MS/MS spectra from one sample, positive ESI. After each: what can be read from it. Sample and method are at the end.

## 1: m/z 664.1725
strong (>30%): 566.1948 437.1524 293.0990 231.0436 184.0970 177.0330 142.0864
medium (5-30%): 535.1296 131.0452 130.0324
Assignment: Losses from the precursor: H3PO4 to 566.1948, C5H7NO3 to 535.1296. By mass alone: 142.0864 C7H12NO2+. No confident formula. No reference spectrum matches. Retention 2.3 min.

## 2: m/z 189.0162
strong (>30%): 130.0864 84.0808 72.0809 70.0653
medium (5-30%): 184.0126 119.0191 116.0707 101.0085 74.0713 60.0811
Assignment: No confident formula. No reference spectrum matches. Retention 0.3 min.

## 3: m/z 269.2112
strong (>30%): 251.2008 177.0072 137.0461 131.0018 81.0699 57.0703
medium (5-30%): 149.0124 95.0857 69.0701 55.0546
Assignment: The ion is C16H29O3+. Retention 2.1 min.
Fragment ions: 55.0546 C4H7+; 57.0703 C4H9+; 69.0701 C5H9+; 81.0699 C6H9+; 95.0857 C7H11+; 251.2008 C16H27O2+

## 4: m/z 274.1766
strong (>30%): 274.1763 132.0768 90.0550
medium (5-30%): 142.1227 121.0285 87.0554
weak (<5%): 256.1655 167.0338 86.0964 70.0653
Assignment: Likely formula C12H23N3O4 ([M+H]+, ion C12H24N3O4+). This scan alone may not settle the call. Retention 2.4 min.
Fragment ions: 70.0653 C4H8N+; 86.0964 C5H12N+; 87.0554 C3H7N2O+; 90.0550 C3H8NO2+; 121.0285 C7H5O2+; 132.0768 C4H10N3O2+; 142.1227 C8H16NO+; 256.1655 C12H22N3O3+; 274.1763 precursor

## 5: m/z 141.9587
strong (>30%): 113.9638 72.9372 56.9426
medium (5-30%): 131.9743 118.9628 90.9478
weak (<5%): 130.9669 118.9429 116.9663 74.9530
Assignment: Likely inorganic or metal-containing ion. Retention 1.0 min.

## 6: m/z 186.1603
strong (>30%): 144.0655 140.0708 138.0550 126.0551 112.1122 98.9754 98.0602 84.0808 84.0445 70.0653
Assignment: Best ion formula, uncertain: C9H20N3O+. Another ion of the same compound would help confirm this. Retention 2.2 min.

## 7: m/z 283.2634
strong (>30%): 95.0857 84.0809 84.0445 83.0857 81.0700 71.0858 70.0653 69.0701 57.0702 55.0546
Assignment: By mass alone: 95.0857 C7H11+, 83.0857 C6H11+, 81.0700 C6H9+, 71.0858 C5H11+, 70.0653 C4H8N+, 69.0701 C5H9+, 57.0702 C4H9+, 55.0546 C4H7+. No confident formula. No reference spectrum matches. Retention 2.2 min.

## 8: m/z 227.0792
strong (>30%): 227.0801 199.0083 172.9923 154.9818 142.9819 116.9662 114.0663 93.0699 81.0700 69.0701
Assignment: Best ion formula, uncertain: C11H12N2NaO2+. This spectrum alone may not be enough to confirm it. Retention 1.3 min.

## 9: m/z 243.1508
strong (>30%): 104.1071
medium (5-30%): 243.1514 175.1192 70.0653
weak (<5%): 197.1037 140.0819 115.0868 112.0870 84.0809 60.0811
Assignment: By mass alone: 104.1071 C5H14NO+, 70.0653 C4H8N+. No confident formula. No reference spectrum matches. Retention 0.4 min.

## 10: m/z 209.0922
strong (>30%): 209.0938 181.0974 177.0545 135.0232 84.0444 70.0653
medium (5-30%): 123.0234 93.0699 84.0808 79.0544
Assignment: Losses from the precursor: CO to 181.0974. By mass alone: 93.0699 C7H9+, 84.0808 C5H10N+, 84.0444 C4H6NO+, 79.0544 C6H7+, 70.0653 C4H8N+. Ranked ion formulas (unconfirmed): C10H13N2O3+ (score 0.37, explains 78%). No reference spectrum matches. Retention 1.4 min.

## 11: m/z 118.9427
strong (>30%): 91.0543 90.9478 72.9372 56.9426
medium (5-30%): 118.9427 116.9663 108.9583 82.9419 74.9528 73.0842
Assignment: Likely inorganic or metal-containing ion. Retention 2.0 min.

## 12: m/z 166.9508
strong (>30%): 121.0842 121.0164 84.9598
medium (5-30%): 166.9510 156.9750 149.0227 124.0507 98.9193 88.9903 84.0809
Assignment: No confident formula. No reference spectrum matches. Retention 0.3 min.

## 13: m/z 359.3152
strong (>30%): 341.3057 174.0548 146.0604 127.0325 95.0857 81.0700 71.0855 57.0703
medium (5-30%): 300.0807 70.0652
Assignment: Losses from the precursor: H2O to 341.3057. By mass alone: 95.0857 C7H11+, 81.0700 C6H9+, 71.0855 C5H11+, 70.0652 C4H8N+, 57.0703 C4H9+. No confident formula. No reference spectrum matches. Retention 1.3 min.

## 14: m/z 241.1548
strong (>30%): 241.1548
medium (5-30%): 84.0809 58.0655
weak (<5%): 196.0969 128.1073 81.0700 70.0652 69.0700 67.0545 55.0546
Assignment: Best ion formula, uncertain: C12H21N2O3+. Retention 0.6 min.
Fragment ions: 55.0546 C4H7+; 58.0655 C3H8N+; 67.0545 C5H7+; 69.0700 C5H9+; 70.0652 C4H8N+; 81.0700 C6H9+; 84.0809 C5H10N+; 128.1073 C7H14NO+; 196.0969 C10H14NO3+; 241.1548 precursor
Chance of each structure for C12H20N2O3 [M+H]+: Tetrabarbital, CCCC(CC)C1(CC)C(=O)NC(=O)NC1=O: 27%; none of these: 73%

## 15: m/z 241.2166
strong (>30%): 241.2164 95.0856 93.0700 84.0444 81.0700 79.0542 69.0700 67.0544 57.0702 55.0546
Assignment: By mass alone: 95.0856 C7H11+, 81.0700 C6H9+, 69.0700 C5H9+, 67.0544 C5H7+, 57.0702 C4H9+, 55.0546 C4H7+. No confident formula. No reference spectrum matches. Retention 0.9 min.

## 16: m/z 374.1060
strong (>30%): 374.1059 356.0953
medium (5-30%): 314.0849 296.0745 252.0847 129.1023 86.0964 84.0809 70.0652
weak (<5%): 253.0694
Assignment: Likely formula C13H21NO10 ([M+Na]+, ion C13H21NNaO10+). Likely class: Organooxygen compounds. Retention 0.6 min.
Fragment ions: 70.0652 C4H8N+; 84.0809 C5H10N+; 86.0964 C5H12N+; 252.0847 C10H15NNaO5+; 253.0694 C10H14NaO6+; 296.0745 C11H15NNaO7+; 314.0849 C11H17NNaO8+; 356.0953 C13H19NNaO9+; 374.1059 precursor
Chance of each structure for C13H21NO10 [M+Na]+: N-Acetyl-9-O-acetylneuraminic acid, CC(=O)NC1C(O)CC(O)(C(=O)O)OC1C(O)C(O)COC(C)=O: 21%; CC(=O)NC1C(OC(C)=O)CC(O)(C(=O)O)OC1C(O)C(O)CO: 18%; 7-O-Acetyl-N-acetylneuraminic acid, CC(=O)NC1C(O)CC(O)(C(=O)O)OC1C(OC(C)=O)C(O)CO: 11%; CC(=O)N(C(C)=O)C1C(O)CC(O)(C(=O)O)OC1C(O)C(O)CO: 4%; none of these: 46%

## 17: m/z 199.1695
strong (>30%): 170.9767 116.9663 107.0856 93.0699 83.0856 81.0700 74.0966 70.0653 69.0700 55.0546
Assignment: By mass alone: 83.0856 C6H11+, 81.0700 C6H9+, 69.0700 C5H9+, 55.0546 C4H7+. No confident formula. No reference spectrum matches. Retention 2.1 min.

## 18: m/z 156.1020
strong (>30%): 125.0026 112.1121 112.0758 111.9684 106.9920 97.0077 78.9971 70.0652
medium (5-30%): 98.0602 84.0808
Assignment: The ion is C8H14NO2+. Some main peaks are unassigned, so the spectrum may be mixed. Retention 1.5 min.

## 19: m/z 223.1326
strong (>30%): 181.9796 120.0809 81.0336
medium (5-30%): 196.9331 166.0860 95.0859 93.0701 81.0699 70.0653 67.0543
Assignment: By mass alone: 95.0859 C7H11+, 93.0701 C7H9+, 81.0699 C6H9+, 81.0336 C5H5O+, 70.0653 C4H8N+, 67.0543 C5H7+. No confident formula. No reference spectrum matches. Retention 0.9 min.

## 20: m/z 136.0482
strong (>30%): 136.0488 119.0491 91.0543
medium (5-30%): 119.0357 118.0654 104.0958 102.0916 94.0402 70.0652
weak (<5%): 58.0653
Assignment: The ion is C4H7N3NaO+. Another ion of the same compound would help confirm this. Retention 0.4 min.

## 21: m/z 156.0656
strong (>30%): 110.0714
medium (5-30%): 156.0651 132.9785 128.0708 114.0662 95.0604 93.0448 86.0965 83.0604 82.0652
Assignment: Best ion formula, uncertain: C7H10NO3+. Another ion of the same compound would help confirm this. Retention 0.8 min.

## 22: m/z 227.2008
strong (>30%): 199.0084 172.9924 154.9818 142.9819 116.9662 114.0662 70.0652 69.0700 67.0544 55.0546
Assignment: By mass alone: 69.0700 C5H9+, 67.0544 C5H7+, 55.0546 C4H7+. No confident formula. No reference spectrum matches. Retention 1.1 min.

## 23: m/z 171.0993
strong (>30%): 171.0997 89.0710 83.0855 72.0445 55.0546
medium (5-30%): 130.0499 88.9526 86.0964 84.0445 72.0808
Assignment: No confident formula. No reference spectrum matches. Retention 2.4 min.

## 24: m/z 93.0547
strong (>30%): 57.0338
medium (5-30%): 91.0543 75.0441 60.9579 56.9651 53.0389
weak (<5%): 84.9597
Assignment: Tentatively Glycerol, OCC(O)CO (C3H8O3, [M+H]+). Retention 1.3 min.
Fragment ions: 57.0338 C3H5O+; 75.0441 C3H7O2+
Chance of each structure for C3H8O3 [M+H]+: Glycerol, OCC(O)CO: 57%; none of these: 43%

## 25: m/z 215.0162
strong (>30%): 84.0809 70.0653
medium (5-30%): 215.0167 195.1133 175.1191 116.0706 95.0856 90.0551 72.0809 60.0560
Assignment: No confident formula. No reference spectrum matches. Retention 0.4 min.

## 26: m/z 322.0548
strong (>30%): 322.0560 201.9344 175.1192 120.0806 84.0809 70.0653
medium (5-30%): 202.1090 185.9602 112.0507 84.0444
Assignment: By mass alone: 120.0806 C8H10N+, 112.0507 C4H6N3O+, 84.0809 C5H10N+, 84.0444 C4H6NO+, 70.0653 C4H8N+. No confident formula. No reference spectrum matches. Retention 0.6 min.

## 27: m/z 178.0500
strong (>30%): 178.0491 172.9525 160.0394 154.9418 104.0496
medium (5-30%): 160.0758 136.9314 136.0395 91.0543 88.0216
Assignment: The ion is C9H8NO3+. Retention 0.8 min.

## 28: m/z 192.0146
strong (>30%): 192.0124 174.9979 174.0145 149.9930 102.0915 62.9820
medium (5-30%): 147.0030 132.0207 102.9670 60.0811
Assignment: No confident formula. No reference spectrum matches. Retention 0.3 min.

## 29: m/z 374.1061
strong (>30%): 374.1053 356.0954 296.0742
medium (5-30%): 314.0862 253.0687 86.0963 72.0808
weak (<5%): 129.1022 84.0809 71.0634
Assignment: Likely formula C13H21NO10 ([M+Na]+, ion C13H21NNaO10+). Retention 2.1 min.
Fragment ions: 72.0808 C4H10N+; 84.0809 C5H10N+; 86.0963 C5H12N+; 253.0687 C10H14NaO6+; 296.0742 C11H15NNaO7+; 314.0862 C13H16NO8+; 356.0954 C13H19NNaO9+; 374.1053 precursor
Chance of each structure for C13H21NO10 [M+Na]+: N-Acetyl-9-O-acetylneuraminic acid, CC(=O)NC1C(O)CC(O)(C(=O)O)OC1C(O)C(O)COC(C)=O: 21%; CC(=O)NC1C(OC(C)=O)CC(O)(C(=O)O)OC1C(O)C(O)CO: 18%; 7-O-Acetyl-N-acetylneuraminic acid, CC(=O)NC1C(O)CC(O)(C(=O)O)OC1C(OC(C)=O)C(O)CO: 11%; CC(=O)N(C(C)=O)C1C(O)CC(O)(C(=O)O)OC1C(O)C(O)CO: 4%; none of these: 46%

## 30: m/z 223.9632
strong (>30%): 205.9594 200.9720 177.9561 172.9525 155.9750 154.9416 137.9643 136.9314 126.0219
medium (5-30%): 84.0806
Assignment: Likely inorganic or metal-containing ion. Retention 0.9 min.

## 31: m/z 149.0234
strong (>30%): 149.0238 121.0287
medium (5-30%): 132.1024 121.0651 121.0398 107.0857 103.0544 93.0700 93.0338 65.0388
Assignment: The ion is C8H5O3+. Retention 0.2 min.

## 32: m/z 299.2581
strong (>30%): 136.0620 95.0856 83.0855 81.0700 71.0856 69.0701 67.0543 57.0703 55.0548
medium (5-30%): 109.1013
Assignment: By mass alone: 109.1013 C8H13+, 95.0856 C7H11+, 83.0855 C6H11+, 81.0700 C6H9+, 71.0856 C5H11+, 69.0701 C5H9+, 67.0543 C5H7+, 57.0703 C4H9+, 55.0548 C4H7+. No confident formula. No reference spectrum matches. Retention 1.8 min.

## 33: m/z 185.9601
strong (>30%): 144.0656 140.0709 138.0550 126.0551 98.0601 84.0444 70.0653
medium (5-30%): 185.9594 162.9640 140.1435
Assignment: No confident formula. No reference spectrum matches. Retention 0.6 min.

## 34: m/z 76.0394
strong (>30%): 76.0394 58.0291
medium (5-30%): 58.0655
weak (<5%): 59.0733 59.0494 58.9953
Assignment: Likely formula C2H5NO2 ([M+H]+, ion C2H6NO2+). Likely class: Carboxylic acids and derivatives. Retention 1.0 min.
Fragment ions: 58.0291 C2H4NO+; 76.0394 precursor
Chance of each structure for C2H5NO2 [M+H]+: Glycine, NCC(=O)O: 43%; 2-hydroxyacetamide, NC(=O)CO: 3%; none of these: 54%

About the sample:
Sample origin: Mus musculus
Instrument: Q Exactive
Health: Chagas disease
Treatment: Trypanosoma cruzi infection
Material: large intestine tissue
Setting: 2.5 cm from anus
Method: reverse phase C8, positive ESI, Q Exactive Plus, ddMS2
Time: 89 days post infection
Data set: Mice GIMap Large-Intestine Positive
MassIVE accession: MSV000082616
